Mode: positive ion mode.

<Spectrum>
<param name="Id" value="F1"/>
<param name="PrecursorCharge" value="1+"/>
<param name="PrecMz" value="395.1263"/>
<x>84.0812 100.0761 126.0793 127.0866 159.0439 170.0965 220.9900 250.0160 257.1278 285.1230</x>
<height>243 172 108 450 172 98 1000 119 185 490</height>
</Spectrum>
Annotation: Ion formula probably C18H23N2O6S+. tR 20.8 min.
Assigned peaks: 285.1230 = C16H17N2O3+; 170.0965 = C12H12N+; 159.0439 = C10H7O2+; 127.0866 = C6H11N2O+; 100.0761 = C5H10NO+; 84.0812 = C5H10N+

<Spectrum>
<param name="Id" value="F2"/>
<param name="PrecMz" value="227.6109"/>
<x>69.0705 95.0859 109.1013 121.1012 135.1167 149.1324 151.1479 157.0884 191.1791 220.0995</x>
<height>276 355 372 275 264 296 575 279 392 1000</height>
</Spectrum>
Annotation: Unknown. tR 23.7 min.

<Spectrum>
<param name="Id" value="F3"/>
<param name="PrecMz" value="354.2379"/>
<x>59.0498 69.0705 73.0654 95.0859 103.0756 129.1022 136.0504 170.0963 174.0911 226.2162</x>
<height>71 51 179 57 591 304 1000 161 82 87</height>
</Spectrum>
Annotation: By mass alone: 136.0504 C6H6N3O+, 129.1022 C6H13N2O+, 103.0756 C5H11O2+, 95.0859 C7H11+, 73.0654 C4H9O+, 69.0705 C5H9+. tR 24.1 min.

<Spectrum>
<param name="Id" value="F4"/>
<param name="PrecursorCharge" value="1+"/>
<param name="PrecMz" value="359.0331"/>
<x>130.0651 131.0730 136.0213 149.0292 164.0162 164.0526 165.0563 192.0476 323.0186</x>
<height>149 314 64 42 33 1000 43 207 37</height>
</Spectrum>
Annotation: Ion C17H15N2OS3+, likely [M+H]+ of C17H14N2OS3; structure open. Likely class: Benzothiazoles. tR 26.8 min.
Structure candidates for C17H14N2OS3 [M+H]+, most likely first: CC(Cn1c(=O)sc2ccccc21)Sc1nc2ccccc2s1 (in silico) 0.14; O=c1sc2ccccc2n1CCCSc1nc2ccccc2s1 (in silico) 0.06; not listed 0.80
Assigned peaks: 192.0476 = C10H10NOS+; 164.0526 = C9H10NS+; 136.0213 = C7H6NS+; 131.0730 = C9H9N+•; 130.0651 = C9H8N+

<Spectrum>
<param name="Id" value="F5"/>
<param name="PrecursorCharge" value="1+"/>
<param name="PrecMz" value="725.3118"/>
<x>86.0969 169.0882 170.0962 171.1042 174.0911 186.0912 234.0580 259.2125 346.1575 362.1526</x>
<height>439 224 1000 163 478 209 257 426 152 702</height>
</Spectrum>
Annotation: Ion C36H49N6O6S2+, likely [M+H]+ of C36H48N6O6S2; structure open. tR 26.9 min.
Structure candidates for C36H48N6O6S2 [M+H]+, most likely first: CN(C)c1cccc2c(S(=O)(=O)NCCCCCNC(=O)C(=O)NCCCCCNS(=O)(=O)c3cccc4c(N(C)C)cccc34)cccc12 (in silico) 0.20; not listed 0.80
Assigned peaks: 259.2125 = C12H27N4O2+; 234.0580 = C12H12NO2S+; 186.0912 = C12H12NO+; 174.0911 = C11H12NO+; 171.1042 = C12H13N+•; 170.0962 = C12H12N+; 169.0882 = C12H11N+•; 86.0969 = C5H12N+

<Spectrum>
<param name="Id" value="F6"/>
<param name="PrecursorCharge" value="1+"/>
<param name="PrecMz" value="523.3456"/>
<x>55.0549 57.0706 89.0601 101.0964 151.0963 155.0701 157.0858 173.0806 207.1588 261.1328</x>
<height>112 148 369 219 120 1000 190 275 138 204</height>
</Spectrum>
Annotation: Tentatively bis[2-[2-(2-butoxyethoxy)ethoxy]ethyl] hexanedioate, CCCCOCCOCCOCCOC(=O)CCCCC(=O)OCCOCCOCCOCCCC or a related isomer (C26H50O10, [M+H]+). Likely class: Organooxygen compounds. tR 26.9 min.
Structure candidates for C26H50O10 [M+H]+, most likely first: bis[2-[2-(2-butoxyethoxy)ethoxy]ethyl] hexanedioate, CCCCOCCOCCOCCOC(=O)CCCCC(=O)OCCOCCOCCOCCCC 0.44; not listed 0.56
Assigned peaks: 207.1588 = C10H23O4+; 173.0806 = C8H13O4+; 157.0858 = C8H13O3+; 155.0701 = C8H11O3+; 151.0963 = C6H15O4+; 101.0964 = C6H13O+; 89.0601 = C4H9O2+; 57.0706 = C4H9+; 55.0549 = C4H7+

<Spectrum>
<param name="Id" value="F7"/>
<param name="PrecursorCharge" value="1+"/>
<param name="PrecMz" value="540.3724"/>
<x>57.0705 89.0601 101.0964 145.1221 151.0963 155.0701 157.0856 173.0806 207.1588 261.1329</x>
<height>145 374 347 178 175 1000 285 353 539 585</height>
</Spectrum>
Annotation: Tentatively bis[2-[2-(2-butoxyethoxy)ethoxy]ethyl] hexanedioate, CCCCOCCOCCOCCOC(=O)CCCCC(=O)OCCOCCOCCOCCCC or a related isomer (C26H50O10, [M+NH4]+). tR 27.0 min.
Structure candidates for C26H50O10 [M+NH4]+, most likely first: bis[2-[2-(2-butoxyethoxy)ethoxy]ethyl] hexanedioate, CCCCOCCOCCOCCOC(=O)CCCCC(=O)OCCOCCOCCOCCCC 0.29; not listed 0.71
Assigned peaks: 261.1329 = C12H21O6+; 207.1588 = C10H23O4+; 173.0806 = C8H13O4+; 157.0856 = C8H13O3+; 155.0701 = C8H11O3+; 151.0963 = C6H15O4+; 145.1221 = C8H17O2+; 101.0964 = C6H13O+; 89.0601 = C4H9O2+; 57.0705 = C4H9+

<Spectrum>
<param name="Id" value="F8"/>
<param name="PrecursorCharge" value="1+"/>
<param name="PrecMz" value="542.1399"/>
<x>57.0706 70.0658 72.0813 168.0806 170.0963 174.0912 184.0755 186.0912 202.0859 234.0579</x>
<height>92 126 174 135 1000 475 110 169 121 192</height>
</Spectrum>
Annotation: Ion formula probably C26H28N3O6S2+. tR 27.6 min.
Assigned peaks: 234.0579 = C12H12NO2S+; 202.0859 = C12H12NO2+; 186.0912 = C12H12NO+; 174.0912 = C11H12NO+; 170.0963 = C12H12N+; 72.0813 = C4H10N+; 70.0658 = C4H8N+; 57.0706 = C4H9+

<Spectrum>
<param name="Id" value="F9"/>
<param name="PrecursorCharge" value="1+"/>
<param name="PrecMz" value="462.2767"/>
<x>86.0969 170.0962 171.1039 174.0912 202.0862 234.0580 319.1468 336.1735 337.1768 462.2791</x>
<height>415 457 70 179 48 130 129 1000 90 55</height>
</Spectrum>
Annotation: Ion C25H40N3O3S+, likely [M+H]+ of C25H39N3O3S; structure open. Likely class: Naphthalenes. tR 27.8 min.
Structure candidates for C25H39N3O3S [M+H]+, most likely first: CCCCCCCC(=O)NCCCCCNS(=O)(=O)c1cccc2c(N(C)C)cccc12 (in silico) 0.15; not listed 0.85
Assigned peaks: 462.2791 = C25H40N3O3S+ (precursor); 234.0580 = C12H12NO2S+; 202.0862 = C12H12NO2+; 174.0912 = C11H12NO+; 170.0962 = C12H12N+; 86.0969 = C5H12N+

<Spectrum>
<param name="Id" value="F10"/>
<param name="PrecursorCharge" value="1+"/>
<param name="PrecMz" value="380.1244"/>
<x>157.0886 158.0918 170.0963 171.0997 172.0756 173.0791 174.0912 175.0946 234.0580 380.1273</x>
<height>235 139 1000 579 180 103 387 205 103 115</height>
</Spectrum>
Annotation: Ion C17H22N3O5S+, likely [M+H]+ of C17H21N3O5S; structure open. tR 28.0 min.
Assigned peaks: 380.1273 = C17H22N3O5S+ (precursor); 234.0580 = C12H12NO2S+; 174.0912 = C11H12NO+; 172.0756 = C11H10NO+; 170.0963 = C12H12N+; 158.0918 = C6H12N3O2+; 157.0886 = C11H11N+•

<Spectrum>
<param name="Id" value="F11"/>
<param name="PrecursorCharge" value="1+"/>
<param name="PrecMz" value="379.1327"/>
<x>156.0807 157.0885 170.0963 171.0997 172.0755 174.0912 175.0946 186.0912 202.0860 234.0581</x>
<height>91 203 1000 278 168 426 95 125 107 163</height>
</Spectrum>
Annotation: By mass alone: 170.0963 C12H12N+, 156.0807 C11H10N+. tR 28.6 min.

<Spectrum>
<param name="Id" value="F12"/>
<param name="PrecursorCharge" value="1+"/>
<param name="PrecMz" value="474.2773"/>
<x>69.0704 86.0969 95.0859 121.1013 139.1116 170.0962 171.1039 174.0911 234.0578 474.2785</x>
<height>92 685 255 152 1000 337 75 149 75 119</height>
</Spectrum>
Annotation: Ion formula probably C26H40N3O3S+. tR 29.3 min.
Structure candidates for C26H39N3O3S [M+H]+, most likely first: CN(C)c1cccc2c(S(=O)(=O)NCCCCCNC3C4CCCOC4C3(C)C)cccc12 (in silico) 0.11; not listed 0.89
Assigned peaks: 474.2785 = C26H40N3O3S+ (precursor); 234.0578 = C12H12NO2S+; 174.0911 = C11H12NO+; 170.0962 = C12H12N+; 139.1116 = C9H15O+; 121.1013 = C9H13+; 95.0859 = C7H11+; 86.0969 = C5H12N+; 69.0704 = C5H9+

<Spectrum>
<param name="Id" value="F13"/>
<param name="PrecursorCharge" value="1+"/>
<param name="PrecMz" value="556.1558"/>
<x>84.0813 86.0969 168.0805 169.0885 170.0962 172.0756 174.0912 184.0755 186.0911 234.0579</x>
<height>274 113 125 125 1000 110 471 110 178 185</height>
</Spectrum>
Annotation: Ion formula probably C27H30N3O6S2+. Likely class: Naphthalenes. tR 29.3 min.
Assigned peaks: 234.0579 = C12H12NO2S+; 186.0911 = C12H12NO+; 174.0912 = C11H12NO+; 172.0756 = C11H10NO+; 170.0962 = C12H12N+; 169.0885 = C12H11N+•; 86.0969 = C5H12N+; 84.0813 = C5H10N+

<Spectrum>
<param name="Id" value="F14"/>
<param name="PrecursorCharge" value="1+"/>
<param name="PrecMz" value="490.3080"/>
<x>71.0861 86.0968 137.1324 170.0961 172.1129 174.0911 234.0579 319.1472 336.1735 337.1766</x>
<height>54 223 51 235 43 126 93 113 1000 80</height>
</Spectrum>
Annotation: Ion C27H44N3O3S+, likely [M+H]+ of C27H43N3O3S; structure open. tR 31.2 min.

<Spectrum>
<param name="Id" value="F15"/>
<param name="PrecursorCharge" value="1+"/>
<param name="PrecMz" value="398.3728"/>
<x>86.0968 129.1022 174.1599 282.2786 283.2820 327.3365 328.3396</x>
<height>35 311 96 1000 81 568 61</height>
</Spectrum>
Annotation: Ion formula probably C23H48N3O2+. tR 31.6 min.

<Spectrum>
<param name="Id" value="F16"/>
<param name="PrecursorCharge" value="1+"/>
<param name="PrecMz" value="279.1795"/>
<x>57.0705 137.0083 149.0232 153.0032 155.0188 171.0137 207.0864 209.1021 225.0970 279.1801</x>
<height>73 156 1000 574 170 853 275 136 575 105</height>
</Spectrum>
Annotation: By mass alone: 57.0705 C4H9+. tR 32.3 min.

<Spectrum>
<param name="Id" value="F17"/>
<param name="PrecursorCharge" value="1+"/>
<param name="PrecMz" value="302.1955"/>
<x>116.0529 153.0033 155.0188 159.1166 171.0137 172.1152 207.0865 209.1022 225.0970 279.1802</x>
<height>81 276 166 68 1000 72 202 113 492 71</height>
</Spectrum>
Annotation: Unassigned. tR 33.5 min.

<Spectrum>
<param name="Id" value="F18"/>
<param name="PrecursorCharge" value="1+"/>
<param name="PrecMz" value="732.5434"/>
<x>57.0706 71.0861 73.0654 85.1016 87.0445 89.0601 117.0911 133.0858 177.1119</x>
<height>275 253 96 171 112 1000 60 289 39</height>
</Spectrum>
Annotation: Ion C36H78NO13+, likely [M+NH4]+ of C36H74O13; structure open. tR 34.8 min.
Structure candidates for C36H74O13 [M+NH4]+, most likely first: CCCCCCCCCCCCOCCOCCOCCOCCOCCOCCOCCOCCOCCOCCOCCOCCO 0.30; not listed 0.70
Assigned peaks: 133.0858 = C6H13O3+; 117.0911 = C6H13O2+; 89.0601 = C4H9O2+; 87.0445 = C4H7O2+; 85.1016 = C6H13+; 73.0654 = C4H9O+; 71.0861 = C5H11+; 57.0706 = C4H9+

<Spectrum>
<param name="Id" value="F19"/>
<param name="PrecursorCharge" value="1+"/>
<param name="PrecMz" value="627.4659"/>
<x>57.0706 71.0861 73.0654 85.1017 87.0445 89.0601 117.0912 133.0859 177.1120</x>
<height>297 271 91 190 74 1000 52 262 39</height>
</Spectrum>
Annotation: Tentatively CCCCCCCCCCCCOCCOCCOCCOCCOCCOCCOCCOCCOCCOCCO or a related isomer (C32H66O11, [M+H]+). Likely class: Organooxygen compounds. tR 35.1 min.
Structure candidates for C32H66O11 [M+H]+, most likely first: CCCCCCCCCCCCOCCOCCOCCOCCOCCOCCOCCOCCOCCOCCO 0.32; CC(C)CC(C)CC(CC(C)C)OCCOCCOCCOCCOCCOCCOCCOCCOCCOCCO 0.05; not listed 0.63
Assigned peaks: 133.0859 = C6H13O3+; 117.0912 = C6H13O2+; 89.0601 = C4H9O2+; 87.0445 = C4H7O2+; 85.1017 = C6H13+; 73.0654 = C4H9O+; 71.0861 = C5H11+; 57.0706 = C4H9+

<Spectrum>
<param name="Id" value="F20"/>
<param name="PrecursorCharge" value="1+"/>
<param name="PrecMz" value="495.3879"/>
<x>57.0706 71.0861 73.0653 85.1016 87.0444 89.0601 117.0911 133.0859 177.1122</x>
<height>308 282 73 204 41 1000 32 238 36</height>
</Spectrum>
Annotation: Tentatively Dodecylheptaglycol, CCCCCCCCCCCCOCCOCCOCCOCCOCCOCCOCCO or a related isomer (C26H54O8, [M+H]+). Likely class: Organooxygen compounds. tR 35.7 min.
Structure candidates for C26H54O8 [M+H]+, most likely first: Dodecylheptaglycol, CCCCCCCCCCCCOCCOCCOCCOCCOCCOCCOCCO 0.32; not listed 0.68
Assigned peaks: 133.0859 = C6H13O3+; 89.0601 = C4H9O2+; 87.0444 = C4H7O2+; 85.1016 = C6H13+; 73.0653 = C4H9O+; 71.0861 = C5H11+; 57.0706 = C4H9+

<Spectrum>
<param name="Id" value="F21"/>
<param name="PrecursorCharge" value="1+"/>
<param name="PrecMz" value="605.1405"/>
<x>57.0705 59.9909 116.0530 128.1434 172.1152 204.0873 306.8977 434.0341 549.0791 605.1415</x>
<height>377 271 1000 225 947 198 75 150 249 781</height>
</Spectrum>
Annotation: By mass alone: 128.1434 C8H18N+, 57.0705 C4H9+. tR 35.9 min.

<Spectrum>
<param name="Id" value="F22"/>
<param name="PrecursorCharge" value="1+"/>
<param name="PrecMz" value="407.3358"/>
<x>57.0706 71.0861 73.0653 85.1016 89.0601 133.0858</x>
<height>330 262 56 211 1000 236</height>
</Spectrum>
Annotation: Ion C22H47O6+, likely [M+H]+ of C22H46O6; structure open. tR 36.2 min.
Structure candidates for C22H46O6 [M+H]+, most likely first: Laureth-5, CCCCCCCCCCCCOCCOCCOCCOCCOCCO 0.30; not listed 0.70
Assigned peaks: 85.1016 = C6H13+; 73.0653 = C4H9O+; 71.0861 = C5H11+; 57.0706 = C4H9+

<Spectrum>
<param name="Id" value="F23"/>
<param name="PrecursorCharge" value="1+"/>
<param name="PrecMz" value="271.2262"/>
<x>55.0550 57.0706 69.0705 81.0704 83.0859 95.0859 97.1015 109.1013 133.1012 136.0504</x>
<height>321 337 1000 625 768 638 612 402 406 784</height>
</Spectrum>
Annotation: Ion C16H31O3+, likely [M+H]+ of C16H30O3; structure open. tR 36.2 min.
Assigned peaks: 133.1012 = C10H13+; 109.1013 = C8H13+; 97.1015 = C7H13+; 95.0859 = C7H11+; 83.0859 = C6H11+; 81.0704 = C6H9+; 69.0705 = C5H9+; 57.0706 = C4H9+; 55.0550 = C4H7+

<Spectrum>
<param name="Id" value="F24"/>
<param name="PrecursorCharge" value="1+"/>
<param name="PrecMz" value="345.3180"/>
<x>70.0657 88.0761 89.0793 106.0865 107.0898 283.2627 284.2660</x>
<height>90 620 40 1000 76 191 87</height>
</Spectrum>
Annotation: Likely N,N-bis(2-hydroxyethyl)hexadecanamide, CCCCCCCCCCCCCCCC(=O)N(CCO)CCO or a close isomer (C20H41NO3, [M+H]+). The selected precursor is its M+1 isotope peak. tR 36.4 min.

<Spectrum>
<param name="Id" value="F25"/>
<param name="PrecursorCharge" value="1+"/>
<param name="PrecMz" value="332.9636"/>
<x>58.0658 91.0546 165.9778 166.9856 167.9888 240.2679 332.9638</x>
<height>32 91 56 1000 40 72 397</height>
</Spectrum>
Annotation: The ion at 166.9856 would be the monomer if this is a proton-bound dimer. By mass alone: 91.0546 C7H7+. Candidate ion formulas, none certain: C7H8N2NaO8P2+ (score 0.13, explains 74%). tR 36.5 min.

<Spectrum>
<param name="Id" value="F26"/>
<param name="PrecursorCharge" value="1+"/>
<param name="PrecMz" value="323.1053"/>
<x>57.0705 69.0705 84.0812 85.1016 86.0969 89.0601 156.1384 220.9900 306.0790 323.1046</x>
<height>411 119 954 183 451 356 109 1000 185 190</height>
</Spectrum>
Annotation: By mass alone: 89.0601 C4H9O2+, 86.0969 C5H12N+, 85.1016 C6H13+, 84.0812 C5H10N+, 69.0705 C5H9+, 57.0705 C4H9+. Possible markers: 89.0601 (polyethylene glycol unit), 86.0969 (leucine or isoleucine immonium), 84.0812 (lysine or pipecolate immonium). Candidate ion formulas, none certain: C18H16ClN4+ (score 0.09, explains 70%). tR 36.8 min.

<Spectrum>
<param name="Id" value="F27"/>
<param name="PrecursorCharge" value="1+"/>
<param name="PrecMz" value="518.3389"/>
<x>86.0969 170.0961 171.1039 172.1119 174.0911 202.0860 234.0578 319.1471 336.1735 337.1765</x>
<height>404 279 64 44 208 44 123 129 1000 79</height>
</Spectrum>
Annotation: Ion C29H48N3O3S+, likely [M+H]+ of C29H47N3O3S; structure open. tR 37.5 min.

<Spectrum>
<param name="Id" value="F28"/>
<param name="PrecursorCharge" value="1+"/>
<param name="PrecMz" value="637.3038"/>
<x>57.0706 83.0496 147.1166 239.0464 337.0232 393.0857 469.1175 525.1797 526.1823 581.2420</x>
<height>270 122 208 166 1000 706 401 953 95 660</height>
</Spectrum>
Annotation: Ion formula probably C33H51O8P2+. tR 38.0 min.
Structure candidates for C33H50O8P2 [M+H]+, most likely first: CC(C)(C)c1ccc(OP2(=O)OCC3(CO2)COP(=O)(Oc2ccc(C(C)(C)C)cc2C(C)(C)C)OC3)c(C(C)(C)C)c1 0.28; not listed 0.72
Assigned peaks: 581.2420 = C29H43O8P2+ loss of C4H8; 525.1797 = C25H35O8P2+; 469.1175 = C21H27O8P2+; 239.0464 = C11H12O4P+; 147.1166 = C11H15+; 83.0496 = C5H7O+; 57.0706 = C4H9+

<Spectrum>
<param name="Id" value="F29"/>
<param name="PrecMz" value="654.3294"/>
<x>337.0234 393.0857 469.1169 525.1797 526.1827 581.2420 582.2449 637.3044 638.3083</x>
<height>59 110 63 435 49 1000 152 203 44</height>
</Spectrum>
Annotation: [M+NH4]+ of C33H50O8P2; best candidate, uncertain: CC(C)(C)c1ccc(OP2(=O)OCC3(CO2)COP(=O)(Oc2ccc(C(C)(C)C)cc2C(C)(C)C)OC3)c(C(C)(C)C)c1. A better scan would help confirm this. tR 38.1 min.
Structure candidates for C33H50O8P2 [M+NH4]+, most likely first: CC(C)(C)c1ccc(OP2(=O)OCC3(CO2)COP(=O)(Oc2ccc(C(C)(C)C)cc2C(C)(C)C)OC3)c(C(C)(C)C)c1 0.60; not listed 0.40
Assigned peaks: 581.2420 = C29H43O8P2+ loss of C4H11N; 525.1797 = C25H35O8P2+; 337.0234 = C11H15O8P2+

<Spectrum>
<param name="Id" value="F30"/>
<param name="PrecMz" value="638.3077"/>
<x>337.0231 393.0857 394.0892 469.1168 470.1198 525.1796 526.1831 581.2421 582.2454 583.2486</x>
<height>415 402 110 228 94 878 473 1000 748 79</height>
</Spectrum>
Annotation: Ion formula probably C33H51O8P2+. The selected precursor is its M+1 isotope peak. tR 38.4 min.

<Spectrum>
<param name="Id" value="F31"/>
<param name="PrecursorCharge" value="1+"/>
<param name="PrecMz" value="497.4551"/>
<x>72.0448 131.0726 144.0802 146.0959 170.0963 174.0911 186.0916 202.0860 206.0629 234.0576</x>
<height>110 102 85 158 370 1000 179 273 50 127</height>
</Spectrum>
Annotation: By mass alone: 170.0963 C12H12N+, 72.0448 C3H6NO+. tR 38.6 min.

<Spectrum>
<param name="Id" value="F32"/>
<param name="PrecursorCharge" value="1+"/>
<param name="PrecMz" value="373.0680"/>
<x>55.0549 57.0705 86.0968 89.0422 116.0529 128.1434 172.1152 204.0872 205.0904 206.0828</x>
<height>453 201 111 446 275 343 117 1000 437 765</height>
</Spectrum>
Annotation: By mass alone: 128.1434 C8H18N+, 86.0968 C5H12N+, 57.0705 C4H9+. tR 39.5 min.

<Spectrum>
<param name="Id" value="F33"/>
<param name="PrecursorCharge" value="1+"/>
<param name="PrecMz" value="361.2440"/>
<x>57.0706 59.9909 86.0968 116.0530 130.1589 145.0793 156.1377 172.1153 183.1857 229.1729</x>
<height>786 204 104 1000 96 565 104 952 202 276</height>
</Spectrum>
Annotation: By mass alone: 130.1589 C8H20N+, 86.0968 C5H12N+. tR 39.6 min.

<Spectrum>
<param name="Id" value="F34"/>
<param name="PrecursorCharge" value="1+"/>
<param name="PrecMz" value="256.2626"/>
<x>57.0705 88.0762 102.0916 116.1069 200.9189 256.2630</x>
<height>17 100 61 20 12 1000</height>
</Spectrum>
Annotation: Tentatively Palmitamide, CCCCCCCCCCCCCCCC(N)=O or a related isomer (C16H33NO, [M+H]+). tR 39.8 min.
Structure candidates for C16H33NO [M+H]+, most likely first: Palmitamide, CCCCCCCCCCCCCCCC(N)=O 0.48; N-tetradecylacetamide, CCCCCCCCCCCCCCNC(C)=O 0.04; not listed 0.48
Assigned peaks: 256.2630 = C16H34NO+ (precursor); 116.1069 = C6H14NO+; 102.0916 = C5H12NO+; 88.0762 = C4H10NO+; 57.0705 = C4H9+

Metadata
Source given for the study: environmental samples
Method: carboxylic derivatization
Data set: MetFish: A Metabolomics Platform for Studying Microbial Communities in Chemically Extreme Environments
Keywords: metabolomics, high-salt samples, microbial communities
